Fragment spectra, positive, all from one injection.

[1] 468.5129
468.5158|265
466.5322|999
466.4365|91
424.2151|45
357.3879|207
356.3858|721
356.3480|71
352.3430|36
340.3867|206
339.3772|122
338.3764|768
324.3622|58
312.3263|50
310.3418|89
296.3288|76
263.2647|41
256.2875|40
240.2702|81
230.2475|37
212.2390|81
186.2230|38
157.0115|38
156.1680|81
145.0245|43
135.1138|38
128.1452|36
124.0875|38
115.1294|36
Tentative composition C31H66NO+. Elutes at 604 s.

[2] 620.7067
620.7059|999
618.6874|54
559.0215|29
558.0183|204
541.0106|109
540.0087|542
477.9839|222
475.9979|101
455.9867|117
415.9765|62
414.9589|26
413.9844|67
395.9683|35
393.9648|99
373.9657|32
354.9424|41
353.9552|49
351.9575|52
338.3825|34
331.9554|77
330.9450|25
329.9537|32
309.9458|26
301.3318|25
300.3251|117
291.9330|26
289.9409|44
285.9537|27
Likely inorganic or metal-containing ion. (p = 0.80). Elutes at 598 s.

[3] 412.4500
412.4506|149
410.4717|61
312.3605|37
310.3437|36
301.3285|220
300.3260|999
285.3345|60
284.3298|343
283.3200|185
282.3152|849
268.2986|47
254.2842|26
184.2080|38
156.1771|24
Likely formula C27H58NO ([M]+, ion C27H58NO+). Class: Organonitrogen compounds. A better scan would help confirm this. (p = 0.83). Elutes at 610 s.
Assigned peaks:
- 282.3152 C19H40N+
- 300.3260 C19H42NO+
- 412.4506 C27H58NO+ (precursor)

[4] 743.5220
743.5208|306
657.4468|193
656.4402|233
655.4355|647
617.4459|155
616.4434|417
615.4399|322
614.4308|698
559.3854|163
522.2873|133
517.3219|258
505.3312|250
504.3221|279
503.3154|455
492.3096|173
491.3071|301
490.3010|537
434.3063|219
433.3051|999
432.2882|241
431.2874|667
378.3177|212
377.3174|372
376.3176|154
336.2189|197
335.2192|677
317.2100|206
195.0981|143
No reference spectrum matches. No confident formula. Elutes at 597 s.

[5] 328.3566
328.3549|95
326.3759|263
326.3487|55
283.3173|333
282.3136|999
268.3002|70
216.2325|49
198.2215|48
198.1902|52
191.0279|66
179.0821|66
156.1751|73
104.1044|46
The ion is C21H46NO+. A better scan would help confirm this. Elutes at 600 s.

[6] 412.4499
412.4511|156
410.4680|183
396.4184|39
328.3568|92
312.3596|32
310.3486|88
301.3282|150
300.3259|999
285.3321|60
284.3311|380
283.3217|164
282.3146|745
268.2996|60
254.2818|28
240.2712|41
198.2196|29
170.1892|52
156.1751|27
Tentative composition C27H58NO+. (p = 0.74). Elutes at 601 s.
Assigned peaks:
- 268.2996 C18H38N+
- 282.3146 C19H40N+
- 284.3311 C19H42N+
- 300.3259 C19H42NO+
- 310.3486 C21H44N+
- 328.3568 C21H46NO+ (loss of C6H12)
- 412.4511 C27H58NO+ (precursor)

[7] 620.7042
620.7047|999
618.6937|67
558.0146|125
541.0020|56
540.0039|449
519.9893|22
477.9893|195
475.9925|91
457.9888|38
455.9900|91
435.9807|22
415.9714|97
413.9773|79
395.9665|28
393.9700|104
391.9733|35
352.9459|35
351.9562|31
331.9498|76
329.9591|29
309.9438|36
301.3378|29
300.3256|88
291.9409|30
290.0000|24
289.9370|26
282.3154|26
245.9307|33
Likely inorganic or metal-containing ion. (p = 0.80). Elutes at 592 s.

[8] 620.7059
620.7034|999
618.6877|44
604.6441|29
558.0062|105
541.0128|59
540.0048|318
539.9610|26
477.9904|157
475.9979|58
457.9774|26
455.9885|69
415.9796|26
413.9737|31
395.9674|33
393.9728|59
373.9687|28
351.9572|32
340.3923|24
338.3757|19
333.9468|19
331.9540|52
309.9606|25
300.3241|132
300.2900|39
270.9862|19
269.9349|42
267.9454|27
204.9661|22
Likely inorganic or metal-containing ion. (p = 0.80). Elutes at 603 s.

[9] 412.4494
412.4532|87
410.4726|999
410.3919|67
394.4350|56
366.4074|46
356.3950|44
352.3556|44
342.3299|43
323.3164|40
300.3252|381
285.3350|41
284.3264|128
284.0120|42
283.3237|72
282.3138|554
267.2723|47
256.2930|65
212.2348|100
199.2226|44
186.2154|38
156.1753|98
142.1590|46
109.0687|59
Tentative composition C27H58NO+. A better scan would help confirm this. Elutes at 592 s.

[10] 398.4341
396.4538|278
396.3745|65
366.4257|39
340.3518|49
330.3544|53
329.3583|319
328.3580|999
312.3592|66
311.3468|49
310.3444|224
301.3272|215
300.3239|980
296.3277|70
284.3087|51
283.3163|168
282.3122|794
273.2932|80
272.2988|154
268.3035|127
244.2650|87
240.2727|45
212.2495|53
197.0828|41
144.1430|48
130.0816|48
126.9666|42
Tentative composition C26H56NO+. A better scan would help confirm this. Elutes at 592 s.

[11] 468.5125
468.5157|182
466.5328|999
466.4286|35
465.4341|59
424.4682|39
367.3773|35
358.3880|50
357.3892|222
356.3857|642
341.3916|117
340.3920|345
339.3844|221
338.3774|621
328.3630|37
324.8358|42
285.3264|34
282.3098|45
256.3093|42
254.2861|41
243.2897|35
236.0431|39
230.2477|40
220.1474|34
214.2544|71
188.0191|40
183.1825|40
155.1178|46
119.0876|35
Tentative composition C31H66NO+. Elutes at 605 s.

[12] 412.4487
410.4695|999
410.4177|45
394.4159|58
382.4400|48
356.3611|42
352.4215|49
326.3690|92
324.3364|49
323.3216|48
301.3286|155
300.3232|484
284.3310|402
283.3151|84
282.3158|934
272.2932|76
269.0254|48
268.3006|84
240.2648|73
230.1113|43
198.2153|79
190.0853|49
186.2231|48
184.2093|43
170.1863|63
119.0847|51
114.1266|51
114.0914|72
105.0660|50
Tentative composition C27H58NO+. A better scan would help confirm this. Elutes at 593 s.

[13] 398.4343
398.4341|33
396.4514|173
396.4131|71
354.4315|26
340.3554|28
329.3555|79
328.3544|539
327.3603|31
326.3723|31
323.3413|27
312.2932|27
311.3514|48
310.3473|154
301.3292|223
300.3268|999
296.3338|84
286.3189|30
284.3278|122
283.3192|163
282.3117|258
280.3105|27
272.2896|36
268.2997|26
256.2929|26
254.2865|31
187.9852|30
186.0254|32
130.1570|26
Tentative composition C26H56NO+. A better scan would help confirm this. Elutes at 593 s.

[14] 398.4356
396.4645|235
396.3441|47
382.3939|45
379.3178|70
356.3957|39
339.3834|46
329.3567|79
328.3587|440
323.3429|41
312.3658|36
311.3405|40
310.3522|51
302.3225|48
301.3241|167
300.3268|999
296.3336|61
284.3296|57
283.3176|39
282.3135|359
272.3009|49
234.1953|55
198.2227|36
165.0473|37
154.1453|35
Tentative composition C26H56NO+. A better scan would help confirm this. (p = 0.77). Elutes at 597 s.
Assigned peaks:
- 300.3268 C19H42NO+ (loss of C7H14)
- 328.3587 C21H46NO+ (loss of C5H10)

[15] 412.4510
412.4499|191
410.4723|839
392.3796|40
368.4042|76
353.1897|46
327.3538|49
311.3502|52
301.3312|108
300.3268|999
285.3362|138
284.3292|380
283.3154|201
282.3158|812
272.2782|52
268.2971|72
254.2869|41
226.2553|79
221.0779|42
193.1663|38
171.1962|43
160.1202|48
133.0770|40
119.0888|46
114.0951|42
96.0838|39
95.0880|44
Likely formula C27H58NO ([M]+, ion C27H58NO+). Class: Organonitrogen compounds. A better scan would help confirm this. (p = 0.84). Elutes at 595 s.
Assigned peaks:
- 282.3158 C19H40N+
- 300.3268 C19H42NO+
- 412.4499 C27H58NO+ (precursor)

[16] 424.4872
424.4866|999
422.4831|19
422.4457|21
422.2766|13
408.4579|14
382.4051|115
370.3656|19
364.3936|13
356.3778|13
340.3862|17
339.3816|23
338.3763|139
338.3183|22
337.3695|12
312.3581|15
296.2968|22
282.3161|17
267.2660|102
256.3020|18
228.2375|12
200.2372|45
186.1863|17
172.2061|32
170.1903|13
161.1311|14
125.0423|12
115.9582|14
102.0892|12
Tentative composition C29H62N+. Elutes at 599 s.

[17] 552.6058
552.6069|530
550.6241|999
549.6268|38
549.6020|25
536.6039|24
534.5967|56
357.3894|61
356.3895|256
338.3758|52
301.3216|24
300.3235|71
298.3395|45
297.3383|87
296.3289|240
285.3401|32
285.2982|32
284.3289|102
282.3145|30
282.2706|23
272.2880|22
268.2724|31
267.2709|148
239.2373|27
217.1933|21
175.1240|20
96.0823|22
Tentative composition C37H78NO+. Elutes at 610 s.

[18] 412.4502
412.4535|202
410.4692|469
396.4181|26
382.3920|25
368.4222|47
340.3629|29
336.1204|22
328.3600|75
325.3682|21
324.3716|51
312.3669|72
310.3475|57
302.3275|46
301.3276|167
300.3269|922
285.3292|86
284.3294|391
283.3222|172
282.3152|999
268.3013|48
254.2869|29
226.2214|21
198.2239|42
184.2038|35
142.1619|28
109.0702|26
Likely formula C27H58NO ([M]+, ion C27H58NO+). Class: Organonitrogen compounds. A better scan would help confirm this. (p = 0.85). Elutes at 598 s.
Assigned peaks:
- 268.3013 C18H38N+
- 282.3152 C19H40N+
- 300.3269 C19H42NO+
- 310.3475 C21H44N+
- 328.3600 C21H46NO+ (loss of C6H12)
- 412.4535 C27H58NO+ (precursor)

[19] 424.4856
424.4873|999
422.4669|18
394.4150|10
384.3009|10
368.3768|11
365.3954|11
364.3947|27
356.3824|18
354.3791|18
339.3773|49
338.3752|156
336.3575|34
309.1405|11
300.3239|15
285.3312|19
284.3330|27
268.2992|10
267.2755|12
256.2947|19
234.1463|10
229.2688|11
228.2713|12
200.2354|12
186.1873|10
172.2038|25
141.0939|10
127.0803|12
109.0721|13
Tentative composition C29H62N+. A better scan would help confirm this. Elutes at 603 s.

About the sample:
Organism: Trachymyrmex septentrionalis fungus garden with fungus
Mass spectrometer: maXis
Strain: JKS1884
Material: fungus garden
Method: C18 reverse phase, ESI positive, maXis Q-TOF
Extract: dichloromethane-methanol 2:1
Dataset: 3D Trachymyrmex septentrionalis fungus garden colonized with JKS1884 - deconstruction
Accession: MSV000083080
